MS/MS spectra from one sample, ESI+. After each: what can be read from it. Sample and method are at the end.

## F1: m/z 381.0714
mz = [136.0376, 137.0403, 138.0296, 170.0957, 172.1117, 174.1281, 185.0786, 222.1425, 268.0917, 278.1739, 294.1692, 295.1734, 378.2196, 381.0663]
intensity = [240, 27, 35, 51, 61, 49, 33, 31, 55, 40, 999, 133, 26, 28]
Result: Likely inorganic or metal-containing ion. A better scan would help confirm this. RT = 18 s

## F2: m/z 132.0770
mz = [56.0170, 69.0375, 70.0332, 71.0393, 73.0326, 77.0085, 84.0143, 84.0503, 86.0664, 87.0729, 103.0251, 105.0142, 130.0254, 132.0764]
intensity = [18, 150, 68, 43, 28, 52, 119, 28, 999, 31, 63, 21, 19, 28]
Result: Ion C4H10N3O2+, likely [M+H]+ of C4H9N3O2; structure open. Much of the strong signal is not assigned to this ion. RT = 20 s

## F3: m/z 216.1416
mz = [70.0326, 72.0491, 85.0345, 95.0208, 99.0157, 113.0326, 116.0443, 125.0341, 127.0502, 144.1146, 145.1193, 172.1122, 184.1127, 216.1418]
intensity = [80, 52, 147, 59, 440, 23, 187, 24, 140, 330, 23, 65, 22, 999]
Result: No confident formula. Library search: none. RT = 29 s

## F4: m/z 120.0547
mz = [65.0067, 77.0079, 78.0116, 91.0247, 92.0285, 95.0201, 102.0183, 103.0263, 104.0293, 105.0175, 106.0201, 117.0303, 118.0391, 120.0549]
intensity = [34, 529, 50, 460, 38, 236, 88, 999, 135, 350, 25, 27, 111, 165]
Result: No confident formula. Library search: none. RT = 30 s

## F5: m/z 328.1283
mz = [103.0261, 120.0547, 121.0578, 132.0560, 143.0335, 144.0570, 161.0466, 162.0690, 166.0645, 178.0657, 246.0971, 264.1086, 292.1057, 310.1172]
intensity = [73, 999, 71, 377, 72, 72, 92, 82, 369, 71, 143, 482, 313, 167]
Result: Mass differences fit H2O to 310.1172, 2 H2O to 292.1057. No confident formula. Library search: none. RT = 33 s

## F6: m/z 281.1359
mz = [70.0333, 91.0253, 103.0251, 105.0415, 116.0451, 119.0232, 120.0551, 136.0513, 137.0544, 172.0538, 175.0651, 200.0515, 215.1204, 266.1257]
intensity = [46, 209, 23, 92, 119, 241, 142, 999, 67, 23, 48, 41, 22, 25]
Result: Tentative composition C11H17N6O3+. RT = 41 s.
Peak assignments: 136.0513 = C6H6N3O+; 120.0551 = C6H6N3+; 116.0451 = C3H6N3O2+

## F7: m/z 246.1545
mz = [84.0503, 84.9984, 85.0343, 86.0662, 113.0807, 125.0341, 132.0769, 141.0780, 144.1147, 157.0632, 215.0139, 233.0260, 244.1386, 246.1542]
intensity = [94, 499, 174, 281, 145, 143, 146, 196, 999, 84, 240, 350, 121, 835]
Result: No confident formula. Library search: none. RT = 47 s

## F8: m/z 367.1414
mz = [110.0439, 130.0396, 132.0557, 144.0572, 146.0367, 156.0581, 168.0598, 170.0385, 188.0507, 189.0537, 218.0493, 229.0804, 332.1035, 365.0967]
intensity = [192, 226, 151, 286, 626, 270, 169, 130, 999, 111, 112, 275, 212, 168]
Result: Mass differences fit H2O + NH3 to 332.1035. Low-mass fragments fit 130.0396 C7H4N3+. No confident formula. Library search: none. RT = 54 s

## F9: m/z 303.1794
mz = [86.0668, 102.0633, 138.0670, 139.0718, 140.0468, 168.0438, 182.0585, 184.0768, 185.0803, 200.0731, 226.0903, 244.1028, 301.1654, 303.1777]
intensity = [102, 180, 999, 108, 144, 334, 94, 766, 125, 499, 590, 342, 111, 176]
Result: No confident formula. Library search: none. RT = 68 s

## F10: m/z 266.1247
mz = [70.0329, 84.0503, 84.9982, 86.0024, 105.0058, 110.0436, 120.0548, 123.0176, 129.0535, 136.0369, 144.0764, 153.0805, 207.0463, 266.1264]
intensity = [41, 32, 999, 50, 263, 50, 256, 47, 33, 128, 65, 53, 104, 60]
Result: Low-mass fragments fit 144.0764 C5H10N3O2+, 120.0548 C6H6N3+. No confident formula. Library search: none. RT = 79 s

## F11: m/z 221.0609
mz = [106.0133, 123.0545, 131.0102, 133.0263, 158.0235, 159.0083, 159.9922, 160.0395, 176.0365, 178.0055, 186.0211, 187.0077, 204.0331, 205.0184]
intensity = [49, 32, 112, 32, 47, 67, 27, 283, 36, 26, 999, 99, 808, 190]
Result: Reads as calcium adduct ion (CaC6H16N3OCl+). RT = 85 s

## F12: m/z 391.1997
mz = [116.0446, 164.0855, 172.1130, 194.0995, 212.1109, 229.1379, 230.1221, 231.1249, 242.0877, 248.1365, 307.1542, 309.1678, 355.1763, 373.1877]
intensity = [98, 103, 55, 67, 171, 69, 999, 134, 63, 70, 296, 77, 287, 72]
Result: Mass differences fit 2 H2O to 355.1763. Low-mass fragments fit 172.1130 C12H14N+. No confident formula. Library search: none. RT = 92 s

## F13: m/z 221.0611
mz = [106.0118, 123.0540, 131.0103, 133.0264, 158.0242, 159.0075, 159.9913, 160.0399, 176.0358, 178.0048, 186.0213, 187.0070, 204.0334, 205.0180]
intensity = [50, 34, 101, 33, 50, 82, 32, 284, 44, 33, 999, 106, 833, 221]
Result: Reads as calcium adduct ion (CaC6H16N3OCl+). RT = 111 s

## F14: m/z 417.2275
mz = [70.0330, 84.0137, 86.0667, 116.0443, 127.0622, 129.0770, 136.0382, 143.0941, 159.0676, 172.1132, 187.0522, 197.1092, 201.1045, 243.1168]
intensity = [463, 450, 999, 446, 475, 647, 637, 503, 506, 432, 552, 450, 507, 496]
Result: No confident formula. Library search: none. RT = 133 s

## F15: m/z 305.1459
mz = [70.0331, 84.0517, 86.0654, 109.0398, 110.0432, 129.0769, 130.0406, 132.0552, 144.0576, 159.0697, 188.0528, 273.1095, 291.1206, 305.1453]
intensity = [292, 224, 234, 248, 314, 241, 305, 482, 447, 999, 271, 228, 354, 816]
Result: Low-mass fragments fit 109.0398 C5H5N2O+. No confident formula. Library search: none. RT = 134 s

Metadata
Source: Collybia cookei
Instrument: impact HD
Setting: wild collected, mushroom festival, rural
Extract: methanol
Material: mushroom fruiting body tissue
Study: Mount Pisgah Mushrooms 2019 Samples
